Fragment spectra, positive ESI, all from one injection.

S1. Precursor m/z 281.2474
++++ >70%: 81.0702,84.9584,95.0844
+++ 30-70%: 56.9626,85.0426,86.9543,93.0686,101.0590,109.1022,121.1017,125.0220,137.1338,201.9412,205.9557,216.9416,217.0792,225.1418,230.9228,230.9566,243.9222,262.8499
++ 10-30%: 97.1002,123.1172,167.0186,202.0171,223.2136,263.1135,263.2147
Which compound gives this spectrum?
Tentative composition C18H33O2+. Some main peaks are unassigned, so the spectrum may be mixed. It comes off at 11.9 min.

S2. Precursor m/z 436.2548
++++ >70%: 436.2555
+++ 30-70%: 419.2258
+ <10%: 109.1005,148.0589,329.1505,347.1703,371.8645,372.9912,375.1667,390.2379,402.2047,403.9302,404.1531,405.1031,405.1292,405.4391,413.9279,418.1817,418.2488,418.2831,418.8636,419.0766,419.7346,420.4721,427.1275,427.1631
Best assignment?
Losses from the precursor: NH3 to 419.2258. Ranked ion formulas (unconfirmed): C20H38NO9+ 0.20. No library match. It comes off at 12.0 min.

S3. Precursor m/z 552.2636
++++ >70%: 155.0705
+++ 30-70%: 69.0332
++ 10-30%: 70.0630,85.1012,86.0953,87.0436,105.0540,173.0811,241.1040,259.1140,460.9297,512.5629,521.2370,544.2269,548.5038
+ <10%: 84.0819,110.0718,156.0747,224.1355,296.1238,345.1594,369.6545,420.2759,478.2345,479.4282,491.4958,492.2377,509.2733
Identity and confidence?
Low-mass fragments fit 105.0540 C4H9O3+, 87.0436 C4H7O2+, 86.0953 C5H12N+, 85.1012 C6H13+, 84.0819 C5H10N+. Formula: undetermined. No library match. It comes off at 12.0 min.

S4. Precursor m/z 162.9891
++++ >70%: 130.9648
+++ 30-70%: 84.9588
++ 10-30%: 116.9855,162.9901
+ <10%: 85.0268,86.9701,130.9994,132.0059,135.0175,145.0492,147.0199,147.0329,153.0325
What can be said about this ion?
Likely inorganic or metal-containing ion. It comes off at 12.1 min.

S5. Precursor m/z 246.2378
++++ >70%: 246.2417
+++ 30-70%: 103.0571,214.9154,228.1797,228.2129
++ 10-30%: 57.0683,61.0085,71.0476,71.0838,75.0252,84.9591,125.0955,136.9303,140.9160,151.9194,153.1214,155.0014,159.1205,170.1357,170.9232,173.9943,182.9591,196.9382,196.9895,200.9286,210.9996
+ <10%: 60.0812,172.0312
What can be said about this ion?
Formula: undetermined. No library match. It comes off at 12.1 min.

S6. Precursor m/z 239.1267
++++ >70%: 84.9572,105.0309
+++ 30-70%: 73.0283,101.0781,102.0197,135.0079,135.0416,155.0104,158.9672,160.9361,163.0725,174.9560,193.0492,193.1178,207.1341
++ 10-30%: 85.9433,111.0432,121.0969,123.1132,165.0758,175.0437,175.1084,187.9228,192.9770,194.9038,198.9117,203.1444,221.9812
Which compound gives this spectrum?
Low-mass fragments fit 121.0969 C4H13N2O2+, 73.0283 C3H5O2+. Formula: undetermined. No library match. It comes off at 12.1 min.

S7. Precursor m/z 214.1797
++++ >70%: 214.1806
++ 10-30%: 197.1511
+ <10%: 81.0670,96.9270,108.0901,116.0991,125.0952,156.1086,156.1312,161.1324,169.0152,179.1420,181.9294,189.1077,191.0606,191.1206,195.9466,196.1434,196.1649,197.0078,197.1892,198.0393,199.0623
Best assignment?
Losses from the precursor: H2O + NH3 to 179.1420. Formula: undetermined. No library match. It comes off at 12.1 min.

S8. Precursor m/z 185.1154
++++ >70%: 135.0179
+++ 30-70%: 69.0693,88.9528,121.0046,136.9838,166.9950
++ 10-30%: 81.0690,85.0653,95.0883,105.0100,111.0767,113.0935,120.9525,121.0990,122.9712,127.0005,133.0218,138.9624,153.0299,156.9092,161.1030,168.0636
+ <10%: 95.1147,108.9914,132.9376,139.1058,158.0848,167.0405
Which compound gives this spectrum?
Losses from the precursor: CH2O2 + H2O to 121.0990. Low-mass fragments fit 69.0693 C5H9+. Formula: undetermined. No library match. It comes off at 12.2 min.

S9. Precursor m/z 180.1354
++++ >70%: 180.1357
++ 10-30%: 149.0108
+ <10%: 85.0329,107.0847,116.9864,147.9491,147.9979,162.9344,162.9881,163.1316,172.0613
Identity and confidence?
The ion is C9H19NNaO+. Another ion of the same compound would help confirm this. It comes off at 12.2 min.

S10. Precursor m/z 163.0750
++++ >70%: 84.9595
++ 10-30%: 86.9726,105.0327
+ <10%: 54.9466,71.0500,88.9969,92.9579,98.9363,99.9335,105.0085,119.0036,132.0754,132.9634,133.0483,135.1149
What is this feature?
The ion is C10H11O2+. Some main peaks are unassigned, so the spectrum may be mixed. It comes off at 12.3 min.

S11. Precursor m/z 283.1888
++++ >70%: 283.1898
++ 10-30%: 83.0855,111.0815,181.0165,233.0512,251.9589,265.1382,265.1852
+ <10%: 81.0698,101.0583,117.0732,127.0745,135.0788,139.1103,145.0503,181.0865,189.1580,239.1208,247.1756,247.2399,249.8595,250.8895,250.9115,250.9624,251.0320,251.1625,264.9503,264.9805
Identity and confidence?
Losses from the precursor: CH4O to 251.1625. Low-mass fragments fit 83.0855 C6H11+, 81.0698 C6H9+. Formula: undetermined. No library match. It comes off at 12.3 min.

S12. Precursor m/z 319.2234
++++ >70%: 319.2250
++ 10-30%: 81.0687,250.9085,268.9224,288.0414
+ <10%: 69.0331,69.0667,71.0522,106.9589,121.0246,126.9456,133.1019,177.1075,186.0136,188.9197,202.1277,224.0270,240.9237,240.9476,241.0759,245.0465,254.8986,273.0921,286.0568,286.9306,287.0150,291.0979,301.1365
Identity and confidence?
Low-mass fragments fit 133.1019 C10H13+. Formula: undetermined. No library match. It comes off at 12.4 min.

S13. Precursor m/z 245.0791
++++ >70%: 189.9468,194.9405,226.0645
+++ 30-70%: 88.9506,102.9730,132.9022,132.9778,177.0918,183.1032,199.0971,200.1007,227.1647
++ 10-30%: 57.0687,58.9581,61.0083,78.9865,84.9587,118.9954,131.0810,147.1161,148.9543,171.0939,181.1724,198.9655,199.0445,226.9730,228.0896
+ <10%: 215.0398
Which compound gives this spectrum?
Low-mass fragments fit 131.0810 C5H11N2O2+, 57.0687 C4H9+. Formula: undetermined. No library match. It comes off at 12.4 min.

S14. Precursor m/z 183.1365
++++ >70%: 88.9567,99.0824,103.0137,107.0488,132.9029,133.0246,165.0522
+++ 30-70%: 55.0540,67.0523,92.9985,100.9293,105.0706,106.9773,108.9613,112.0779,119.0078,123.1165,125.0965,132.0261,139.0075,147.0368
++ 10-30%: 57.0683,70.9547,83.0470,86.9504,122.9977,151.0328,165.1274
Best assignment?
Low-mass fragments fit 55.0540 C4H7+. Formula: undetermined. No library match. It comes off at 12.4 min.

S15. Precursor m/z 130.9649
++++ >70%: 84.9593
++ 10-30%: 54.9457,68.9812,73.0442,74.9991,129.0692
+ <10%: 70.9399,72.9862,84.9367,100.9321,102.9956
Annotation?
Likely inorganic or metal-containing ion. It comes off at 12.5 min.

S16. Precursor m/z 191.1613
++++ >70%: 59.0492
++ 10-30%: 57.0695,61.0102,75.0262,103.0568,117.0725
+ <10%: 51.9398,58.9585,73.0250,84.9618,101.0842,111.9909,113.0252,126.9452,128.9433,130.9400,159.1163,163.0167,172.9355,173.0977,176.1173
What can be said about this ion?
Formula: undetermined. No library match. It comes off at 12.5 min.

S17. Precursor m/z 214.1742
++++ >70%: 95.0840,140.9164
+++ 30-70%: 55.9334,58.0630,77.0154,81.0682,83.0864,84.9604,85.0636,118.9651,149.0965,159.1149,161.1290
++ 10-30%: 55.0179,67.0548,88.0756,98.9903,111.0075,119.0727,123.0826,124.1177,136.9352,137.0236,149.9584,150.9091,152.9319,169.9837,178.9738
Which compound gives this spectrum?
Formula: undetermined. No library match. It comes off at 12.5 min.

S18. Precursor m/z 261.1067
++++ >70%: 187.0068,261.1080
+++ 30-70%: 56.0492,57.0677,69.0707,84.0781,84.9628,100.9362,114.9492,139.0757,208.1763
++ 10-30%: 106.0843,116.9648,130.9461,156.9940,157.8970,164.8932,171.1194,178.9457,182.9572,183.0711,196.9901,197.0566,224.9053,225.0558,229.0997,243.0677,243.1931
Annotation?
Low-mass fragments fit 69.0707 C5H9+, 56.0492 C3H6N+. Formula: undetermined. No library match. It comes off at 12.5 min.

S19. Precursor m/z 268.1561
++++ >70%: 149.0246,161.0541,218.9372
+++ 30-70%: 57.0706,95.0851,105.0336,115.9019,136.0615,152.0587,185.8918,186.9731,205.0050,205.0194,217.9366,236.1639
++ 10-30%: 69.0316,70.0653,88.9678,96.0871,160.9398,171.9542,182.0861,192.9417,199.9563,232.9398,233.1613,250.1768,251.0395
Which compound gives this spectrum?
Low-mass fragments fit 70.0653 C4H8N+, 57.0706 C4H9+. Formula: undetermined. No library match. It comes off at 12.6 min.

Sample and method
MS platform: 6545 Q-TOF LC/MS
Run type: blank
Dataset: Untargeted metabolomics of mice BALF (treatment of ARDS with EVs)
